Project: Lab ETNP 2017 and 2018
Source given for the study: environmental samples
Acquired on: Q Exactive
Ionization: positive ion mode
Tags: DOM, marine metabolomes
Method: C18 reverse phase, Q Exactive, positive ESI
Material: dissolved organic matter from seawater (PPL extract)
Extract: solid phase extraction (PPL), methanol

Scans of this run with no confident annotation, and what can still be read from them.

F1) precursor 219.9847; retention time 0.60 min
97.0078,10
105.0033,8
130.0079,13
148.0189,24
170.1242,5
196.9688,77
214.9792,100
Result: Reads as inorganic or metal-containing ion. A better scan would help confirm this. Estimated probability 0.78.

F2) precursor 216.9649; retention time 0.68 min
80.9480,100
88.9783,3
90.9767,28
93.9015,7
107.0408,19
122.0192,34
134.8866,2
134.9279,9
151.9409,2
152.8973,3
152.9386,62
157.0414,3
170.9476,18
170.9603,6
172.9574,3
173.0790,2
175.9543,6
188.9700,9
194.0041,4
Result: Reads as inorganic or metal-containing ion. Estimated probability 0.80.

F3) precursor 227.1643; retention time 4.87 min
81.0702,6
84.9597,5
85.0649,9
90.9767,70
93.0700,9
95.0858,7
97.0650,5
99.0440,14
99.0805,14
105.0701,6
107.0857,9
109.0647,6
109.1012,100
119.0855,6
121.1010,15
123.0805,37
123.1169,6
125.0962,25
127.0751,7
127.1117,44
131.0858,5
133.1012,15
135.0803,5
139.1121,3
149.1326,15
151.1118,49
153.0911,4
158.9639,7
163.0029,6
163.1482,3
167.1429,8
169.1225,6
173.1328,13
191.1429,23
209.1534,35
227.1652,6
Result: Likely formula C13H22O3 ([M+H]+, ion C13H23O3+). Estimated probability 0.89.
Possible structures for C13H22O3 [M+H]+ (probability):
- 19% 6,6-dimethyl-2,5,10-undecanetrione, CC(=O)CCCC(C)(C)C(=O)CCC(C)=O
- 81% other
Peaks:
- 227.1652 C13H23O3+ (precursor)
- 209.1534 C13H21O2+
- 191.1429 C13H19O+
- 173.1328 C13H17+
- 169.1225 C10H17O2+
- 167.1429 C11H19O+
- 153.0911 C9H13O2+
- 151.1118 C10H15O+
- 149.1326 C11H17+
- 133.1012 C10H13+
- 131.0858 C10H11+
- 127.1117 C8H15O+
- 127.0751 C7H11O2+
- 125.0962 C8H13O+
- 123.1169 C9H15+
- 123.0805 C8H11O+
- 121.1010 C9H13+
- 119.0855 C9H11+
- 109.1012 C8H13+
- 109.0647 C7H9O+
- 107.0857 C8H11+
- 105.0701 C8H9+
- 99.0805 C6H11O+
- 99.0440 C5H7O2+
- 97.0650 C6H9O+
- 95.0858 C7H11+
- 93.0700 C7H9+
- 85.0649 C5H9O+
- 81.0702 C6H9+

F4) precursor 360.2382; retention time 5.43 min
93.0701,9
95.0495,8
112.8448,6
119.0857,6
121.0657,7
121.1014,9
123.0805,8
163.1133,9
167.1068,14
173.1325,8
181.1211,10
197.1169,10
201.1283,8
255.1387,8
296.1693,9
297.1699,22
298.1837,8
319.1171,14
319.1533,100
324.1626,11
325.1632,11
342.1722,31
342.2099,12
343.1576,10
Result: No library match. No formula scored well. By mass alone: 123.0805 C8H11O+, 121.1014 C9H13+, 119.0857 C9H11+, 95.0495 C6H7O+, 93.0701 C7H9+.

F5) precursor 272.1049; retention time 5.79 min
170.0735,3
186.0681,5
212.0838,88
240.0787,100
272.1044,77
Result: Tentative composition C13H19ClNO3+. Estimated probability 0.67.
Peaks:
- 272.1044 C13H19ClNO3+ (precursor)
- 240.0787 C12H15ClNO2+
- 212.0838 C11H15ClNO+
- 186.0681 C9H13ClNO+

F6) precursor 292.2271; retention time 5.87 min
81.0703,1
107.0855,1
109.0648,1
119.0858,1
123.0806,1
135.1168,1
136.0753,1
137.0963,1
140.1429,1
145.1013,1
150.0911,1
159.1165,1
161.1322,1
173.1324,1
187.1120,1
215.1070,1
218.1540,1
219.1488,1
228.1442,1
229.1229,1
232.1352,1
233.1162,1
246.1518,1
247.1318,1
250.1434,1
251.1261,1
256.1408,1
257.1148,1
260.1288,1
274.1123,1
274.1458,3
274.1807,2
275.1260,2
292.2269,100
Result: Tentative composition C18H30NO2+.

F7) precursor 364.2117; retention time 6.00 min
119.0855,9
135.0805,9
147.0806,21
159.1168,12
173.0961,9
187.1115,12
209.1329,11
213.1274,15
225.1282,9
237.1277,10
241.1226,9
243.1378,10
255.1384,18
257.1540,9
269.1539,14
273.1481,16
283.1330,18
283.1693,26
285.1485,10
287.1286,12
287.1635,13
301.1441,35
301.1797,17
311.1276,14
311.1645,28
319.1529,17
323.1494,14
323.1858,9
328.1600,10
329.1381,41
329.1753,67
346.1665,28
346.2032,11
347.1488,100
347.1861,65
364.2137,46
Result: Likely formula C20H26O5 ([M+NH4]+, ion C20H30NO5+). Estimated probability 0.94.
Peaks:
- 364.2137 C20H30NO5+ (precursor)
- 347.1861 C20H27O5+
- 329.1753 C20H25O4+
- 323.1858 C18H27O5+
- 319.1529 C18H23O5+
- 311.1645 C20H23O3+
- 301.1797 C19H25O3+
- 301.1441 C18H21O4+
- 287.1635 C18H23O3+
- 287.1286 C17H19O4+
- 285.1485 C18H21O3+
- 283.1693 C19H23O2+
- 283.1330 C18H19O3+
- 273.1481 C17H21O3+
- 269.1539 C18H21O2+
- 257.1540 C17H21O2+
- 255.1384 C17H19O2+
- 243.1378 C16H19O2+
- 237.1277 C17H17O+
- 213.1274 C15H17O+
- 187.1115 C13H15O+
- 173.0961 C12H13O+
- 159.1168 C12H15+
- 147.0806 C10H11O+
- 135.0805 C9H11O+
- 119.0855 C9H11+

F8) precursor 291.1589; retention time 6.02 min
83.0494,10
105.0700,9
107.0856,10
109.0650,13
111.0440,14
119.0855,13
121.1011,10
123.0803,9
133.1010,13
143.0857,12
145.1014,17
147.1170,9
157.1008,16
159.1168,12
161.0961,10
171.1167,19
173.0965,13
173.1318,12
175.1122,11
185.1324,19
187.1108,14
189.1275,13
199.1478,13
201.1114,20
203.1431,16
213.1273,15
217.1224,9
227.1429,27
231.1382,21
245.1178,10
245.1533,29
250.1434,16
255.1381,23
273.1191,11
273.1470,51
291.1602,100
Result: Ion formula C17H23O4+; adduct and structure open. May be an in-source fragment. Estimated probability 1.00.
Peaks:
- 291.1602 C17H23O4+ (precursor)
- 255.1381 C17H19O2+
- 245.1533 C16H21O2+
- 245.1178 C15H17O3+
- 231.1382 C15H19O2+
- 227.1429 C16H19O+
- 217.1224 C14H17O2+
- 213.1273 C15H17O+
- 203.1431 C14H19O+
- 201.1114 C10H17O4+
- 199.1478 C15H19+
- 189.1275 C13H17O+
- 187.1108 C13H15O+
- 185.1324 C14H17+
- 175.1122 C12H15O+
- 173.1318 C13H17+
- 173.0965 C12H13O+
- 171.1167 C13H15+
- 161.0961 C11H13O+
- 159.1168 C12H15+
- 157.1008 C12H13+
- 147.1170 C11H15+
- 145.1014 C11H13+
- 143.0857 C11H11+
- 133.1010 C10H13+
- 123.0803 C8H11O+
- 121.1011 C9H13+
- 119.0855 C9H11+
- 111.0440 C6H7O2+
- 109.0650 C7H9O+
- 107.0856 C8H11+
- 105.0700 C8H9+
- 83.0494 C5H7O+

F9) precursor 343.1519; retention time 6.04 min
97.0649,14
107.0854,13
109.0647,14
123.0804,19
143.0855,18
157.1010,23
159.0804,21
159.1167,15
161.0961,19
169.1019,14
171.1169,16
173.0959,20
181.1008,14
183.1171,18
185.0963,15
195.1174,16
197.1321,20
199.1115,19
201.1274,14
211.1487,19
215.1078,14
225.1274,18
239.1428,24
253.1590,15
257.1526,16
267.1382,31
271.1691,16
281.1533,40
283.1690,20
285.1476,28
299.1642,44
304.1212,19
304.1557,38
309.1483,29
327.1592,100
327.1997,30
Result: Likely formula C18H24O5 ([M+Na]+, ion C18H24NaO5+). This ion alone may not settle the call. Estimated probability 0.71.
Peaks:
- 285.1476 C18H21O3+
- 267.1382 C18H19O2+
- 257.1526 C17H21O2+
- 239.1428 C17H19O+
- 225.1274 C16H17O+
- 211.1487 C16H19+
- 201.1274 C14H17O+
- 199.1115 C14H15O+
- 197.1321 C15H17+
- 195.1174 C15H15+
- 185.0963 C13H13O+
- 183.1171 C14H15+
- 181.1008 C14H13+
- 173.0959 C12H13O+
- 171.1169 C13H15+
- 169.1019 C13H13+
- 161.0961 C11H13O+
- 159.1167 C12H15+
- 159.0804 C11H11O+
- 157.1010 C12H13+
- 143.0855 C11H11+
- 123.0804 C8H11O+
- 109.0647 C7H9O+
- 107.0854 C8H11+
- 97.0649 C6H9O+

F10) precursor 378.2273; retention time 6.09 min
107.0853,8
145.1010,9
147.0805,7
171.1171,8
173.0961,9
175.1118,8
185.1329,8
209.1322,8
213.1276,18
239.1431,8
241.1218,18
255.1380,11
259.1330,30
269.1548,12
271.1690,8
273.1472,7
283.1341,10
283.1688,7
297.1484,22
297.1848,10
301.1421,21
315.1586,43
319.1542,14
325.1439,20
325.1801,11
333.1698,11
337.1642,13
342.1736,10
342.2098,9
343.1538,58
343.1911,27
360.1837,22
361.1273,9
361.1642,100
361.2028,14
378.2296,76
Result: Likely formula C21H28O5 ([M+NH4]+, ion C21H32NO5+).

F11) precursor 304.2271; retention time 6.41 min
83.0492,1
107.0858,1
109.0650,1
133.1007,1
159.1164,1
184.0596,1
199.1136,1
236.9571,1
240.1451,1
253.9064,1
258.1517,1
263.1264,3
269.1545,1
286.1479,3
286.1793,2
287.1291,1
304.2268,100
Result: Tentative composition C19H30NO2+.

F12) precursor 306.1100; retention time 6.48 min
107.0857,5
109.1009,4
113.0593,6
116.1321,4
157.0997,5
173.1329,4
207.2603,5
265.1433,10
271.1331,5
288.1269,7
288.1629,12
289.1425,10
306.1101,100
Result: Ion formula C17H17NNaO3+; adduct and structure open. This ion alone may not settle the call.

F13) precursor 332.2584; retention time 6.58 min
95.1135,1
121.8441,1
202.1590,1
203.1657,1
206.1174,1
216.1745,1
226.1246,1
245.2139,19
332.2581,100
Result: Tentative composition C21H34NO2+. Estimated probability 0.83.
Peaks:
- 332.2581 C21H34NO2+ (precursor)
- 245.2139 C17H27N+•
- 216.1745 C15H22N+
- 206.1174 C12H16NO2+
- 202.1590 C14H20N+

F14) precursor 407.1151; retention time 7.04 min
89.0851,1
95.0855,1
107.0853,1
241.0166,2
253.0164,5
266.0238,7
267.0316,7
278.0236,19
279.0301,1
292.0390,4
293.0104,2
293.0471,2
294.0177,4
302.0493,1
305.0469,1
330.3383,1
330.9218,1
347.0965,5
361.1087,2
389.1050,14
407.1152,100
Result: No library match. Formula candidates: C24H15N4O3+, score 0.10. Mass differences fit H2O to 389.1050. By mass alone: 95.0855 C7H11+.

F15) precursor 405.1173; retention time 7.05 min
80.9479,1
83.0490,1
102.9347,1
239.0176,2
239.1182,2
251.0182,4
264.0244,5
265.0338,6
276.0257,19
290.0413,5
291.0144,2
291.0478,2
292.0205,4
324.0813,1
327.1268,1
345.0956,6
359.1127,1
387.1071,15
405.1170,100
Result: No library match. Formula candidates: C19H16F3N4O3+, score 0.50. Mass differences fit H2O to 387.1071, C2H4O2 to 345.0956. By mass alone: 83.0490 C5H7O+.

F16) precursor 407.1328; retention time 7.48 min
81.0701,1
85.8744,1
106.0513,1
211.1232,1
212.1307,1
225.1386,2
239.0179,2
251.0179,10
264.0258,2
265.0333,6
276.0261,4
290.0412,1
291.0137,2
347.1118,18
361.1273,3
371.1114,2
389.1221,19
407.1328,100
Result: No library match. Formula candidates: C20H28BrN2O2+, score 0.82. If right, neutral C20H27BrN2O2, [M+H]+. Assuming C20H28BrN2O2+: fragment formulas: 389.1221 C20H26BrN2O+, 371.1114 C20H24BrN2+, 361.1273 C19H26BrN2+, 347.1118 C18H24BrN2+, 291.0137 C13H12BrN2O+, 265.0333 C12H14BrN2+, 251.0179 C11H12BrN2+, 239.0179 C10H12BrN2+, 225.1386 C15H17N2+, 211.1232 C14H15N2+. Mass differences fit H2O to 389.1221, 2 H2O to 371.1114, CH2O2 to 361.1273, C2H4O2 to 347.1118.
